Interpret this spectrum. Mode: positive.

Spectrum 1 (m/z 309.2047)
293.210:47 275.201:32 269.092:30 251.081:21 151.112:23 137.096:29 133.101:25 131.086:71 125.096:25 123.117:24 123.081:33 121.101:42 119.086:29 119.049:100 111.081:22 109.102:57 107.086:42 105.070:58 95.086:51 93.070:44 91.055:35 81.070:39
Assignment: Small ions: 151.112 C10H15O+, 137.096 C9H13O+, 133.101 C10H13+, 131.086 C10H11+, 125.096 C8H13O+, 123.117 C9H15+, 123.081 C8H11O+, 121.101 C9H13+, 119.086 C9H11+, 111.081 C7H11O+, 109.102 C8H13+, 107.086 C8H11+, 105.070 C8H9+, 95.086 C7H11+, 93.070 C7H9+, 91.055 C7H7+, 81.070 C6H9+. Observed at 10.7 min.

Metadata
The study covers: Fungi, Bacteria, Eukaryota
Preparation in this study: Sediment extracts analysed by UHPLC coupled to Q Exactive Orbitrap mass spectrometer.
Method: UHPLC Q Exactive Orbitrap
Material: ocean sediment
Study: Ocean Sediments
